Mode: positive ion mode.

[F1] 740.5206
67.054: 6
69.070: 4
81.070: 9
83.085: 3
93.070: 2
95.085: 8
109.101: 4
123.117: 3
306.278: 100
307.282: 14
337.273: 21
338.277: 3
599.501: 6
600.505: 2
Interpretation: Likely formula C41H74NO8P ([M+H]+, ion C41H75NO8P+). Class: Glycerophospholipids. Confidence 0.98. Retention 12.1 min.
Possible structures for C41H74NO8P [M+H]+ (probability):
  LNAPE 18:2/N-18:2, CCCCCC=CCC=CCCCCCCCC(=O)NCCOP(=O)(O)OCC(O)COC(=O)CCCCCCCC=CCC=CCCCCC: 30%
  other: 70%
Peaks:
  67.054 C5H7+
  81.070 C6H9+
  95.085 C7H11+
  109.101 C8H13+
  306.278 C20H36NO+
  337.273 C21H37O3+
  599.501 C39H67O4+

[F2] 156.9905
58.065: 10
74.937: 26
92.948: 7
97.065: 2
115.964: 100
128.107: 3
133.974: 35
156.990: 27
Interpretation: Likely inorganic or metal-containing ion. Confidence 0.80. Retention 12.1 min.

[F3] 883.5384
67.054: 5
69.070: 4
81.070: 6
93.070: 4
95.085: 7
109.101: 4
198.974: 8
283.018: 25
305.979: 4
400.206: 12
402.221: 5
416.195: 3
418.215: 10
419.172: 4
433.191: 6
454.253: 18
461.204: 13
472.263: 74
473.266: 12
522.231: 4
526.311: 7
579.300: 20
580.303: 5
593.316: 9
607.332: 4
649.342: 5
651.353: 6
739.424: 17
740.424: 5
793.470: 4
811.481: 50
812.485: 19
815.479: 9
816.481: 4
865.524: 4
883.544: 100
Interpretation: By mass alone: 95.085 C7H11+, 81.070 C6H9+, 69.070 C5H9+, 67.054 C5H7+. Retention 12.1 min.

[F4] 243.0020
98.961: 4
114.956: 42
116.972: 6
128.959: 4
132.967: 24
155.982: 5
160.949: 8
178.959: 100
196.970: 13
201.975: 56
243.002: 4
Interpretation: Likely inorganic or metal-containing ion. Confidence 0.80. Retention 12.1 min.

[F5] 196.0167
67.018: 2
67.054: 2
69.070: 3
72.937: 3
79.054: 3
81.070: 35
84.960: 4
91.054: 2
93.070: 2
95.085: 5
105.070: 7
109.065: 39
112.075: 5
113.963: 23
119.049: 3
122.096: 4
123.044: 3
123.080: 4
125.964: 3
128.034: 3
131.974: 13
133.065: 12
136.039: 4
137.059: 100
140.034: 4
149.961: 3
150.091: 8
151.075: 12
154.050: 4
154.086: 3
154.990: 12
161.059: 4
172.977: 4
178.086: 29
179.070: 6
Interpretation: Not annotated. Retention 12.2 min.

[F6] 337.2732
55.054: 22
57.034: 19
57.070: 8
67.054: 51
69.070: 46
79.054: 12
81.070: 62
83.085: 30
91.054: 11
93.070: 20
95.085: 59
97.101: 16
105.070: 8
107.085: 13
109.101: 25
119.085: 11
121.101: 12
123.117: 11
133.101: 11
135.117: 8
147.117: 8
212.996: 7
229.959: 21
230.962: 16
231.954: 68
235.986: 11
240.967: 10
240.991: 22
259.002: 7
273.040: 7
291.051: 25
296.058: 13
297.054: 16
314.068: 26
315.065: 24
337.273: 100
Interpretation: Composition C21H37O3+; not identified further. Confidence 1.00. Retention 12.1 min.
Peaks:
  55.054 C4H7+
  57.034 C3H5O+
  57.070 C4H9+
  67.054 C5H7+
  69.070 C5H9+
  79.054 C6H7+
  81.070 C6H9+
  83.085 C6H11+
  91.054 C7H7+
  93.070 C7H9+
  95.085 C7H11+
  97.101 C7H13+
  105.070 C8H9+
  107.085 C8H11+
  109.101 C8H13+
  119.085 C9H11+
  121.101 C9H13+
  123.117 C9H15+
  133.101 C10H13+
  135.117 C10H15+
  147.117 C11H15+
  337.273 precursor

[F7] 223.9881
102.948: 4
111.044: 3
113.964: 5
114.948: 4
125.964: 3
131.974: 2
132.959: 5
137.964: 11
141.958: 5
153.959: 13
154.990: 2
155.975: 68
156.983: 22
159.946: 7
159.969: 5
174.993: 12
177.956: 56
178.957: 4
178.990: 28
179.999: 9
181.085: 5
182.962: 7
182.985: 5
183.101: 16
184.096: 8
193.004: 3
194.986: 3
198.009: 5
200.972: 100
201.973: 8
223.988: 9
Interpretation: Likely inorganic or metal-containing ion. Confidence 0.80. Retention 12.1 min.

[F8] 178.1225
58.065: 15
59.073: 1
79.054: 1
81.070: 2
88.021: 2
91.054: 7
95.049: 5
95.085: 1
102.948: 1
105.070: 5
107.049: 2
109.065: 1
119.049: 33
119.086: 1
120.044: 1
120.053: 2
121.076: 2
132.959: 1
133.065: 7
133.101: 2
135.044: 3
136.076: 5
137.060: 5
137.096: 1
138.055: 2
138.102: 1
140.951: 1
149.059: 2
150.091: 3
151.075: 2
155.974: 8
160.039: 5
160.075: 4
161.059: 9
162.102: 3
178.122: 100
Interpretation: Likely formula C11H15NO ([M+H]+, ion C11H16NO+). Confidence 0.80. Retention 12.1 min.
Peaks:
  58.065 C3H8N+
  81.070 C6H9+ (C5H7NO lost)
  91.054 C7H7+ (C4H9NO lost)
  95.049 C6H7O+ (C5H9N lost)
  105.070 C8H9+ (C3H7NO lost)
  107.049 C7H7O+ (C4H9N lost)
  109.065 C7H9O+ (C4H7N lost)
  119.049 C8H7O+ (C3H9N lost)
  119.086 C9H11+ (C2H5NO lost)
  133.065 C9H9O+ (C2H7N lost)
  133.101 C10H13+ (CH3NO lost)
  136.076 C8H10NO+ (C3H6 lost)
  137.096 C9H13O+ (C2H3N lost)
  150.091 C9H12NO+ (C2H4 lost)
  178.122 precursor

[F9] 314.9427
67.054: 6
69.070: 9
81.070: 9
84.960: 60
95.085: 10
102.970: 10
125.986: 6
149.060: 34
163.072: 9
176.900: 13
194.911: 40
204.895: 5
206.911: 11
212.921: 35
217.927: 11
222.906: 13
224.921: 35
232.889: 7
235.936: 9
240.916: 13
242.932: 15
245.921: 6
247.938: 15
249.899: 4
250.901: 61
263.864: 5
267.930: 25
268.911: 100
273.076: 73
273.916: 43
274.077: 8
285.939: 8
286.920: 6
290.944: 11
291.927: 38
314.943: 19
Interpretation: Likely inorganic or metal-containing ion. Confidence 0.80. Retention 12.2 min.

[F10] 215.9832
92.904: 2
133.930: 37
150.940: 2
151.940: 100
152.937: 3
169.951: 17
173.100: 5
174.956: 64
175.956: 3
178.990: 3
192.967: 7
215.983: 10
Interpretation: Likely inorganic or metal-containing ion. Confidence 0.80. Retention 12.2 min.

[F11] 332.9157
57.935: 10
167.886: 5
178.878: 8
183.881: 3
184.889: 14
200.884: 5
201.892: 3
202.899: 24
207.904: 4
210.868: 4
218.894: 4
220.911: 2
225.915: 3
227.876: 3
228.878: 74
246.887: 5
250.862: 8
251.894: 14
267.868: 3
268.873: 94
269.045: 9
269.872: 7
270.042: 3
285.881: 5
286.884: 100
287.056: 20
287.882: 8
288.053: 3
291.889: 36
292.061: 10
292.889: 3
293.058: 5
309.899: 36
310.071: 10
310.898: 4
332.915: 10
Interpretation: Likely inorganic or metal-containing ion. Confidence 0.80. Retention 12.1 min.

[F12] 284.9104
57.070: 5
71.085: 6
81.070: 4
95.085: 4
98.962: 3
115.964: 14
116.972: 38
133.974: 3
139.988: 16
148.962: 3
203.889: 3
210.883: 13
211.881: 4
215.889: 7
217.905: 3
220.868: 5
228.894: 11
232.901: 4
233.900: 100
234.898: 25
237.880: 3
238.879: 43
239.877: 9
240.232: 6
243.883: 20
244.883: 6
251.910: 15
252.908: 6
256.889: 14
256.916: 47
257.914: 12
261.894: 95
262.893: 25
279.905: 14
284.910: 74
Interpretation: Likely inorganic or metal-containing ion. Confidence 0.80. Retention 12.1 min.

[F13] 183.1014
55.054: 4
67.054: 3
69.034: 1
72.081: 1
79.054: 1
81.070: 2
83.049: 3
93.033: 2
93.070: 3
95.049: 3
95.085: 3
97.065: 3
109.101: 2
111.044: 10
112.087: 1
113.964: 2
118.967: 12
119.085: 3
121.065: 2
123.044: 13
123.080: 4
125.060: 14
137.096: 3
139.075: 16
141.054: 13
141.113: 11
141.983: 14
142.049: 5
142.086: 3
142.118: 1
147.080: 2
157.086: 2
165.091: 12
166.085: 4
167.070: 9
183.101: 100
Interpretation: Likely formula C10H14O3 ([M+H]+, ion C10H15O3+). Confidence 0.89. Retention 12.1 min.
Peaks:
  55.054 C4H7+
  67.054 C5H7+
  69.034 C4H5O+
  79.054 C6H7+
  81.070 C6H9+
  83.049 C5H7O+
  93.033 C6H5O+ (C4H10O2 lost)
  93.070 C7H9+ (C3H6O3 lost)
  95.049 C6H7O+ (C4H8O2 lost)
  95.085 C7H11+ (C3H4O3 lost)
  97.065 C6H9O+ (C4H6O2 lost)
  109.101 C8H13+ (C2H2O3 lost)
  111.044 C6H7O2+ (C4H8O lost)
  119.085 C9H11+ (CH2O2 + H2O lost)
  121.065 C8H9O+ (C2H6O2 lost)
  123.044 C7H7O2+ (C3H8O lost)
  123.080 C8H11O+ (C2H4O2 lost)
  125.060 C7H9O2+ (C3H6O lost)
  137.096 C9H13O+ (CH2O2 lost)
  139.075 C8H11O2+ (C2H4O lost)
  141.054 C7H9O3+ (C3H6 lost)
  147.080 C10H11O+ (2 H2O lost)
  157.086 C8H13O3+ (C2H2 lost)
  165.091 C10H13O2+ (H2O lost)
  167.070 C9H11O3+ (CH4 lost)
  183.101 precursor

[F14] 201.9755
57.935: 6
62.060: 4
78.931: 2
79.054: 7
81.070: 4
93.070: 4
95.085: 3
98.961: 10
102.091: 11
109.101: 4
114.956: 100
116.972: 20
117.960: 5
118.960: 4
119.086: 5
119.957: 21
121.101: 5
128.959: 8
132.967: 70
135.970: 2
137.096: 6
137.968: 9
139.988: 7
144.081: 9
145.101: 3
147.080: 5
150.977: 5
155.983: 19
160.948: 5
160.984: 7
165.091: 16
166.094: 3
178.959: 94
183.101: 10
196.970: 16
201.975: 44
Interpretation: Likely inorganic or metal-containing ion. Confidence 0.80. Retention 12.1 min.

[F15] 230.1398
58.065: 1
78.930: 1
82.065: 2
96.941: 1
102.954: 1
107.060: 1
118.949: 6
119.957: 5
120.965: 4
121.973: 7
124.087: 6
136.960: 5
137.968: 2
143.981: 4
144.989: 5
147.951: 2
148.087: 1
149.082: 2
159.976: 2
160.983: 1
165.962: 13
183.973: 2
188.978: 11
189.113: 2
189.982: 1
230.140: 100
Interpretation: Ion formula probably C12H16N5+. The call may need more than this one scan. Retention 12.1 min.

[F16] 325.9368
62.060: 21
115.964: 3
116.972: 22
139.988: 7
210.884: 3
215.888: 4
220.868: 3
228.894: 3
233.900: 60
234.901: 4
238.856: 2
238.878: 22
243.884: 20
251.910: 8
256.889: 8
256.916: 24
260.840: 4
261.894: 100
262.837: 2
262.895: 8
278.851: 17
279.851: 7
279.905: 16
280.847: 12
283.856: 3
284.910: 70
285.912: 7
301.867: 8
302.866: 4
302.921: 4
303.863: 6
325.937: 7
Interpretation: Likely inorganic or metal-containing ion. Confidence 0.80. Retention 12.1 min.

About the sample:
Instrument: Q Exactive
Sample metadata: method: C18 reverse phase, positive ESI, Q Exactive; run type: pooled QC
Study: Chemical and Genetic Fungal Diversity
Repository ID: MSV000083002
